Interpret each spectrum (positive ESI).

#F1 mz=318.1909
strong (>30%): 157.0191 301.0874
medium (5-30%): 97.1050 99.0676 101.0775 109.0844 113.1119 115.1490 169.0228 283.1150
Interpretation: The ion is C15H28NO6+. This scan alone may not settle the call. Much of the strong signal is not assigned to this ion. RT 9.5 min.

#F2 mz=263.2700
strong (>30%): 132.1384 [C7H18NO+]
medium (5-30%): 104.9921 245.1539 245.2266
Interpretation: Tentative composition C14H35N2O2+. RT 9.6 min.

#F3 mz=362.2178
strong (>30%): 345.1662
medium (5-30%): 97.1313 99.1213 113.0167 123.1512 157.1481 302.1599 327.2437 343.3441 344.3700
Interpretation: The ion is C17H32NO7+. This scan alone may not settle the call. Much of the strong signal is not assigned to this ion. RT 9.3 min.

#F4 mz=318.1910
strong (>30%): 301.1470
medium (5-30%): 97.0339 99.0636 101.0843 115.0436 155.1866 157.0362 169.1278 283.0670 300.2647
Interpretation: The ion is C15H28NO6+. This scan alone may not settle the call. Much of the strong signal is not assigned to this ion. RT 9.7 min.

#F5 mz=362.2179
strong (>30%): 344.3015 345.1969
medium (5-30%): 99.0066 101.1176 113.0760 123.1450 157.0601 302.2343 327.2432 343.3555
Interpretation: The ion is C17H32NO7+. This scan alone may not settle the call. Much of the strong signal is not assigned to this ion. RT 9.8 min.

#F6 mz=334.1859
strong (>30%): 97.0645 [C6H9O+] 99.0437 [C5H7O2+] 101.0594 [C5H9O2+] 109.0643 [C7H9O+] 113.0596 [C6H9O2+] 115.0750 [C6H11O2+] 131.0703 [C6H11O3+] 169.0861 [C9H13O3+] 215.1279 [C11H19O4+] 241.2730
Interpretation: Tentative composition C15H28NO7+. This spectrum alone may not be enough to confirm it. RT 9.8 min.

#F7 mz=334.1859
strong (>30%): 97.0645 [C6H9O+] 99.0438 [C5H7O2+] 101.0596 [C5H9O2+] 109.0649 [C7H9O+] 113.0596 [C6H9O2+] 115.0755 [C6H11O2+] 131.0702 [C6H11O3+] 169.0862 [C9H13O3+] 215.1282 [C11H19O4+]
medium (5-30%): 95.0845 [C7H11+]
Interpretation: Tentative composition C15H28NO7+. This spectrum alone may not be enough to confirm it. RT 9.7 min.

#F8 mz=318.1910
strong (>30%): 97.0646 [C6H9O+] 99.0439 [C5H7O2+] 115.0754 [C6H11O2+] 157.0860 [C8H13O3+]
medium (5-30%): 95.0854 [C7H11+] 101.0596 [C5H9O2+] 113.0598 [C6H9O2+] 123.0804 [C8H11O+] 141.0912 [C8H13O2+] 318.1897 [precursor]
Interpretation: C15H28NO6+; most likely C15H24O6 as [M+NH4]+. No structure assigned. RT 9.7 min.
Chance of each structure for C15H24O6 [M+NH4]+: CC=COC1C(C2COC(C)(C)O2)OC2OC(C)(C)OC21: 11% | not listed: 89%

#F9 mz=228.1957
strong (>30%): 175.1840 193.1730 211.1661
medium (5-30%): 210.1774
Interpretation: Tentative composition C13H26NO2+. Much of the strong signal is not assigned to this ion. RT 9.8 min.

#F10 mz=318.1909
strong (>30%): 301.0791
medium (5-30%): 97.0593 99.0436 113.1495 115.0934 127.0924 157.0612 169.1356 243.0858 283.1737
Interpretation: The ion is C15H28NO6+. This scan alone may not settle the call. Much of the strong signal is not assigned to this ion. RT 9.1 min.

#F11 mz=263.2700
strong (>30%): 132.1384 [C7H18NO+]
medium (5-30%): 104.9922 245.1540 245.2268
Interpretation: Tentative composition C14H35N2O2+. RT 10.2 min.

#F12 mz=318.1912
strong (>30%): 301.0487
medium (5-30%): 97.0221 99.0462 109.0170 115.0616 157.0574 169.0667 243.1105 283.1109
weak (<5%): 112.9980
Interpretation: The ion is C15H28NO6+. This scan alone may not settle the call. Much of the strong signal is not assigned to this ion. RT 9.9 min.

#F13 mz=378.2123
strong (>30%): 97.0644 [C6H9O+] 99.0439 [C5H7O2+] 101.0595 [C5H9O2+] 113.0596 [C6H9O2+] 115.0748 [C6H11O2+] 123.0809 [C8H11O+] 131.0713 141.0916 [C8H13O2+] 142.0986
medium (5-30%): 144.0638
Interpretation: Tentative composition C17H32NO8+. This scan alone may not settle the call. RT 9.8 min.

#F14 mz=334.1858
strong (>30%): 97.0645 [C6H9O+] 99.0439 [C5H7O2+] 101.0599 [C5H9O2+] 113.0597 [C6H9O2+] 115.0753 [C6H11O2+] 131.0701 [C6H11O3+] 169.0857 [C9H13O3+] 215.1283 [C11H19O4+]
medium (5-30%): 109.0645 [C7H9O+] 241.2742
Interpretation: Tentative composition C15H28NO7+. This spectrum alone may not be enough to confirm it. RT 10.0 min.

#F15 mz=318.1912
strong (>30%): 97.0646 [C6H9O+] 99.0439 [C5H7O2+] 115.0753 [C6H11O2+] 157.0860 [C8H13O3+]
medium (5-30%): 95.0855 [C7H11+] 101.0597 [C5H9O2+] 113.0597 [C6H9O2+] 123.0803 [C8H11O+] 141.0910 [C8H13O2+] 318.1886 [precursor]
Interpretation: C15H28NO6+; most likely C15H24O6 as [M+NH4]+. No structure assigned. RT 9.9 min.
Chance of each structure for C15H24O6 [M+NH4]+: CC=COC1C(C2COC(C)(C)O2)OC2OC(C)(C)OC21: 11% | not listed: 89%

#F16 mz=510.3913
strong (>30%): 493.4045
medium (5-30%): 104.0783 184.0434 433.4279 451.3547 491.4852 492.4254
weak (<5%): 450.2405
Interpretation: Tentative composition C26H57NO6P+. This scan alone may not settle the call. Much of the strong signal is not assigned to this ion. RT 10.0 min.

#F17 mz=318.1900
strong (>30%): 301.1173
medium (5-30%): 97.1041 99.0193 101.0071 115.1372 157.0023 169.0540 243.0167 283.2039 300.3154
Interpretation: The ion is C15H28NO6+. This scan alone may not settle the call. Much of the strong signal is not assigned to this ion. RT 9.3 min.

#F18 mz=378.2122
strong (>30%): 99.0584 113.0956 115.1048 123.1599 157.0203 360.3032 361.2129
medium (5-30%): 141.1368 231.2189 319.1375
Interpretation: Tentative composition C17H32NO8+. This scan alone may not settle the call. Much of the strong signal is not assigned to this ion. RT 10.1 min.

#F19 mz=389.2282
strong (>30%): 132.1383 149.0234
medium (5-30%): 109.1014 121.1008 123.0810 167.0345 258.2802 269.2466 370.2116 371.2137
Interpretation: Fragments with one fitting formula: 132.1383 C7H18NO+, 123.0810 C8H11O+, 121.1008 C9H13+, 109.1014 C8H13+. RT 9.4 min.

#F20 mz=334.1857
strong (>30%): 97.0645 [C6H9O+] 99.0440 [C5H7O2+] 101.0593 [C5H9O2+] 109.0640 [C7H9O+] 113.0599 [C6H9O2+] 115.0754 [C6H11O2+] 131.0699 [C6H11O3+] 169.0861 [C9H13O3+] 215.1287 [C11H19O4+] 241.2714
Interpretation: Tentative composition C15H28NO7+. This spectrum alone may not be enough to confirm it. RT 9.0 min.

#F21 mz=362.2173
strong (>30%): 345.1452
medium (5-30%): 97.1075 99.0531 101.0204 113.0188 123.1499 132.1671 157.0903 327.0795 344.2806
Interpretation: The ion is C17H32NO7+. This scan alone may not settle the call. Much of the strong signal is not assigned to this ion. RT 10.0 min.

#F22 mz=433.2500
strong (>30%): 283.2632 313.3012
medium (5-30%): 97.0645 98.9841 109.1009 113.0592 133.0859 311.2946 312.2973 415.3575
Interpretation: Fragments with one fitting formula: 133.0859 C6H13O3+, 109.1009 C8H13+, 97.0645 C6H9O+. RT 9.8 min.

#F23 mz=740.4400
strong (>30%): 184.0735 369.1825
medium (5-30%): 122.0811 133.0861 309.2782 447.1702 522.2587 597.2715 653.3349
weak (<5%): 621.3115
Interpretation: Fragments with one fitting formula: 133.0861 C6H13O3+, 122.0811 C4H12NO3+. Often a marker: 133.0861 (polyethylene glycol unit); isomers are possible. RT 9.9 min.

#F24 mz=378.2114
strong (>30%): 97.0648 [C6H9O+] 99.0439 [C5H7O2+] 113.0590 [C6H9O2+] 115.0758 [C6H11O2+] 123.0803 [C8H11O+] 131.0702 [C6H11O3+] 141.0938 360.2569
medium (5-30%): 142.0988 360.1730
Interpretation: Tentative composition C17H32NO8+. This spectrum alone may not be enough to confirm it. RT 9.2 min.

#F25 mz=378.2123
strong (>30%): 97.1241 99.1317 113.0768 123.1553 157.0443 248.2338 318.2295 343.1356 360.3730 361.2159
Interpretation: Tentative composition C17H32NO8+. This scan alone may not settle the call. Much of the strong signal is not assigned to this ion. RT 9.8 min.

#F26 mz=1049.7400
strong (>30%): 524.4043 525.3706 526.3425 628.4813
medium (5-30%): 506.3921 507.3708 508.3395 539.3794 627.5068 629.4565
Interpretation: Tentative composition C52H109N2O14P2+. The selected precursor is its M+2 isotope peak. RT 9.1 min.

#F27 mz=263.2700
strong (>30%): 132.1383 [C7H18NO+]
medium (5-30%): 104.9922 245.1534 245.2265
Interpretation: Tentative composition C14H35N2O2+. RT 10.0 min.

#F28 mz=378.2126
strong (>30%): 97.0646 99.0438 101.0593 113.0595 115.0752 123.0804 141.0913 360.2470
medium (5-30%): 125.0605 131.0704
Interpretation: Fragments with one fitting formula: 141.0913 C8H13O2+, 131.0704 C6H11O3+, 123.0804 C8H11O+, 115.0752 C6H11O2+, 113.0595 C6H9O2+, 99.0438 C5H7O2+, 97.0646 C6H9O+. Ranked ion formulas (unconfirmed): C17H32NO8+ 0.33. RT 9.4 min.

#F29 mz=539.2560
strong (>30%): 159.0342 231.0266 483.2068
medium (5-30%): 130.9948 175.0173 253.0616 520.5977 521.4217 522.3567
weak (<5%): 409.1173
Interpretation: Ranked ion formulas (unconfirmed): C30H39N2O5S+ 0.09. RT 8.9 min.

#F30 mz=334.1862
strong (>30%): 97.0646 [C6H9O+] 99.0439 [C5H7O2+] 101.0595 [C5H9O2+] 113.0596 [C6H9O2+] 115.0754 [C6H11O2+] 131.0704 [C6H11O3+] 215.1279 [C11H19O4+]
medium (5-30%): 109.0649 [C7H9O+] 169.0857 [C9H13O3+] 241.2715
Interpretation: Tentative composition C15H28NO7+. This spectrum alone may not be enough to confirm it. RT 9.3 min.

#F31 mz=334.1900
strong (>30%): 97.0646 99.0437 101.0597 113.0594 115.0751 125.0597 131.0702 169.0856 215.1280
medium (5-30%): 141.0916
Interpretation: Fragments with one fitting formula: 131.0702 C6H11O3+, 125.0597 C7H9O2+, 115.0751 C6H11O2+, 113.0594 C6H9O2+, 101.0597 C5H9O2+, 99.0437 C5H7O2+, 97.0646 C6H9O+. RT 10.2 min.

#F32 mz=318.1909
strong (>30%): 97.0646 [C6H9O+] 99.0439 [C5H7O2+] 115.0754 [C6H11O2+] 157.0859 [C8H13O3+]
medium (5-30%): 95.0852 [C7H11+] 101.0595 [C5H9O2+] 113.0598 [C6H9O2+] 123.0807 [C8H11O+] 141.0909 [C8H13O2+] 169.0861 [C9H13O3+]
Interpretation: C15H28NO6+; most likely C15H24O6 as [M+NH4]+. No structure assigned. RT 9.1 min.
Chance of each structure for C15H24O6 [M+NH4]+: CC=COC1C(C2COC(C)(C)O2)OC2OC(C)(C)OC21: 11% | not listed: 89%

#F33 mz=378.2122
strong (>30%): 97.0645 [C6H9O+] 99.0439 [C5H7O2+] 101.0596 [C5H9O2+] 113.0593 [C6H9O2+] 115.0751 [C6H11O2+] 123.0801 [C8H11O+] 131.0705 [C6H11O3+] 141.0909 [C8H13O2+] 144.0639
medium (5-30%): 360.2270
Interpretation: Tentative composition C17H32NO8+. This scan alone may not settle the call. RT 9.6 min.

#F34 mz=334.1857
strong (>30%): 97.0646 [C6H9O+] 99.0437 [C5H7O2+] 101.0595 [C5H9O2+] 113.0598 [C6H9O2+] 115.0752 [C6H11O2+] 123.0805 [C8H11O+] 131.0705 [C6H11O3+] 169.0859 [C9H13O3+] 215.1278 [C11H19O4+]
medium (5-30%): 241.2700
Interpretation: Tentative composition C15H28NO7+. This spectrum alone may not be enough to confirm it. RT 9.5 min.

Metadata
MS platform: LTQ Velos ETD
Sample: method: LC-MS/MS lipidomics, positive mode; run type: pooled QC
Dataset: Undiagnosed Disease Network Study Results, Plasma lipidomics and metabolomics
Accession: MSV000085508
